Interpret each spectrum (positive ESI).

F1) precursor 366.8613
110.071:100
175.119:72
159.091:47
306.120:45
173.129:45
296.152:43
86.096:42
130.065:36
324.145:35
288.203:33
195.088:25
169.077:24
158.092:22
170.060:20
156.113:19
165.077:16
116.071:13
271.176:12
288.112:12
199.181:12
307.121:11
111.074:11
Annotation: By mass alone: 159.091 C10H11N2+, 158.092 C6H12N3O2+, 130.065 C9H8N+, 110.071 C5H8N3+, 86.096 C5H12N+. Often a marker: 159.091 (tryptophan immonium), 130.065 (indole methylene), 110.071 (histidine immonium); isomers are possible. Formula: undetermined. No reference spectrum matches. Elutes at 220 s.

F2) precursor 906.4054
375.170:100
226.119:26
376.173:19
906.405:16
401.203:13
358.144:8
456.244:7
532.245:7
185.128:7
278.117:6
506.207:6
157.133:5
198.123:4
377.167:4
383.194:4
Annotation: Tentatively CSCCC(NC(=O)C(CCC(N)=O)NC(=O)C1CCCN1C(=O)C(CCSC)NC(=O)C(CC(=O)O)NC(=O)C(NC(=O)C(CC(C)C)NC(=O)C(C)N)C(C)O)C(=O)O or a related isomer (C37H63N9O13S2, [M+H]+). Elutes at 236 s.
Possible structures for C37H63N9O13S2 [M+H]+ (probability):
  CSCCC(NC(=O)C(CCC(N)=O)NC(=O)C1CCCN1C(=O)C(CCSC)NC(=O)C(CC(=O)O)NC(=O)C(NC(=O)C(CC(C)C)NC(=O)C(C)N)C(C)O)C(=O)O: 0.40
  CSCCC(NC(=O)C(CCC(N)=O)NC(=O)C1CCCN1C(=O)C(CCSC)NC(=O)C(CC(=O)O)NC(=O)C(NC(=O)C(C)NC(=O)C(N)CC(C)C)C(C)O)C(=O)O (in silico): 0.03
  not listed: 0.57

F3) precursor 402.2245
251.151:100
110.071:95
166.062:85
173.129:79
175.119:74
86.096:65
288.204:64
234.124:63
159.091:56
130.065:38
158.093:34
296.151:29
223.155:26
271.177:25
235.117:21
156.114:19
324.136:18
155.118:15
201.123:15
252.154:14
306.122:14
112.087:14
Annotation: By mass alone: 159.091 C10H11N2+, 155.118 C8H15N2O+, 130.065 C9H8N+, 110.071 C5H8N3+, 86.096 C5H12N+. Often a marker: 159.091 (tryptophan immonium), 130.065 (indole methylene), 110.071 (histidine immonium); isomers are possible. Formula: undetermined. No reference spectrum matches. Elutes at 234 s.

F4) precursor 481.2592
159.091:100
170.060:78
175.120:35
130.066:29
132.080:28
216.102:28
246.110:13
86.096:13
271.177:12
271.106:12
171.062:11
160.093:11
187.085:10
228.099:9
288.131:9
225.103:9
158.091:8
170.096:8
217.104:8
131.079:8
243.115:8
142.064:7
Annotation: By mass alone: 170.096 C12H12N+, 159.091 C10H11N2+, 132.080 C9H10N+, 130.066 C9H8N+, 86.096 C5H12N+. Often a marker: 159.091 (tryptophan immonium), 130.066 (indole methylene); isomers are possible. Formula: undetermined. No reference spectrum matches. Elutes at 227 s.

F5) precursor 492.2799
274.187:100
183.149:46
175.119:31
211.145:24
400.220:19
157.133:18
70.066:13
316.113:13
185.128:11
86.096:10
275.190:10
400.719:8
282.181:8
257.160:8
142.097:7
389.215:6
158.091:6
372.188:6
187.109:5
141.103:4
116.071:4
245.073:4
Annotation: By mass alone: 142.097 C6H12N3O+, 86.096 C5H12N+. Formula: undetermined. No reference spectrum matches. Elutes at 216 s.

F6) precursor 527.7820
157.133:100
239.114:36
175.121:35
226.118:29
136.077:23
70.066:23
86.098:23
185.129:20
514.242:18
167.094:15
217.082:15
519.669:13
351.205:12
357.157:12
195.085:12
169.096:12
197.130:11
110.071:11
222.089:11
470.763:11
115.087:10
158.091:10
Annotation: By mass alone: 157.133 C8H17N2O+, 115.087 C5H11N2O+, 110.071 C5H8N3+. Formula: undetermined. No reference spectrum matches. Elutes at 217 s.

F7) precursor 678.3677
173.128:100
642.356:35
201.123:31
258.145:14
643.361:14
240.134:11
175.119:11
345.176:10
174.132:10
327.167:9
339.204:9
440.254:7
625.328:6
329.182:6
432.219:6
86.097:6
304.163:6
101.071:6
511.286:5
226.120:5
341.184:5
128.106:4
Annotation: By mass alone: 173.128 C8H17N2O2+, 101.071 C4H9N2O+, 86.097 C5H12N+. Formula: undetermined. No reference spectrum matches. Elutes at 211 s.

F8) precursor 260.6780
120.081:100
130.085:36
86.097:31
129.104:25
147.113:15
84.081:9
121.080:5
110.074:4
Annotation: Formula: undetermined. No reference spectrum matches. Elutes at 216 s.

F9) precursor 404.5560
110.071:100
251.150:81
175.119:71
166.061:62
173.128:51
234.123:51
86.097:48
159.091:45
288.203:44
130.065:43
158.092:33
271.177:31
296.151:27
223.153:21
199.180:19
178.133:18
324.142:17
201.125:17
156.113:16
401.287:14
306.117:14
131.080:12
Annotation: By mass alone: 173.128 C8H17N2O2+, 159.091 C10H11N2+, 130.065 C9H8N+, 110.071 C5H8N3+, 86.097 C5H12N+. Often a marker: 159.091 (tryptophan immonium), 130.065 (indole methylene), 110.071 (histidine immonium); isomers are possible. Formula: undetermined. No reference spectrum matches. Elutes at 234 s.

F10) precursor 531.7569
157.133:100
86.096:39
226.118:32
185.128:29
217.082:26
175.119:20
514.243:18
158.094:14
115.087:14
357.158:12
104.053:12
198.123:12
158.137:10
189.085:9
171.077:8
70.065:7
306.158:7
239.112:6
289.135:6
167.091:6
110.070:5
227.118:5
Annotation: By mass alone: 167.091 C6H15O5+, 157.133 C8H17N2O+, 115.087 C5H11N2O+, 86.096 C5H12N+, 70.065 C4H8N+. Often a marker: 86.096 (leucine or isoleucine immonium); isomers are possible. Formula: undetermined. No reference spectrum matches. Elutes at 219 s.

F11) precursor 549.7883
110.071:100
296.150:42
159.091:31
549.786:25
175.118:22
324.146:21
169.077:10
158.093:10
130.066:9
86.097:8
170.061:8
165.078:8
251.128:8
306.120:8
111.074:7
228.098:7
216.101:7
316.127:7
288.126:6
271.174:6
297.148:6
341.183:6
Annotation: By mass alone: 159.091 C10H11N2+, 110.071 C5H8N3+. Often a marker: 159.091 (tryptophan immonium), 110.071 (histidine immonium); isomers are possible. Formula: undetermined. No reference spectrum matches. Elutes at 218 s.

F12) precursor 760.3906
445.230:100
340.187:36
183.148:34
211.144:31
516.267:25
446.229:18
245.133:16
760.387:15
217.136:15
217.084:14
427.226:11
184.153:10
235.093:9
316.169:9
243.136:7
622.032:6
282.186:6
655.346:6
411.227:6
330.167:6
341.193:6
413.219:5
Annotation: C33H58N7O11S+; most likely C33H57N7O11S as [M+H]+. No structure assigned. Class: Polypeptides. Elutes at 232 s.

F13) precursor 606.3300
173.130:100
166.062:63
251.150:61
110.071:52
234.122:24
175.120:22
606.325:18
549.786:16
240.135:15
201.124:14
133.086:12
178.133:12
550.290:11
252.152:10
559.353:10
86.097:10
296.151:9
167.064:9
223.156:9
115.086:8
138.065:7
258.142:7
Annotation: By mass alone: 133.086 C6H13O3+, 110.071 C5H8N3+. Often a marker: 110.071 (histidine immonium); isomers are possible. Formula: undetermined. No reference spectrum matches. Elutes at 234 s.

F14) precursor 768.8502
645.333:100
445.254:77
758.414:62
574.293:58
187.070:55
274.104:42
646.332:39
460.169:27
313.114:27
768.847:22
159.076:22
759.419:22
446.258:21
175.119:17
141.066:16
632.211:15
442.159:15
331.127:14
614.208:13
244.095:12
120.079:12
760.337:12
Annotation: By mass alone: 159.076 C6H11N2O3+. Formula: undetermined. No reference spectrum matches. Elutes at 221 s.

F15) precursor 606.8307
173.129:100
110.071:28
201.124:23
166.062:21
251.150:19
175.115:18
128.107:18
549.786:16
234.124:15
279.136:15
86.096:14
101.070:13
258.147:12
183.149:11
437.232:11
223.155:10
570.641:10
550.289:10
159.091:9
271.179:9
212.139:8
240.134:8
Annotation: By mass alone: 159.091 C10H11N2+, 128.107 C7H14NO+, 110.071 C5H8N3+, 101.070 C4H9N2O+, 86.096 C5H12N+. Often a marker: 110.071 (histidine immonium); isomers are possible. Formula: undetermined. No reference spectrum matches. Elutes at 236 s.

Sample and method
Sample origin: Homo sapiens
Mass spectrometer: maXis
Study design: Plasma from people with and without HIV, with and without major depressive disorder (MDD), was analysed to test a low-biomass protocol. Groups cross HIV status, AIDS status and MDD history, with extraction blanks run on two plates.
Mdd onset: Before HIV
Material: blood plasma
Clinical group: HIV+, Current MDD
Project: HNRC Plasma Samples - HIV+ and Control Patients - U19
Keywords: U19, HIV, Depression, Human, Plasma, HNRC
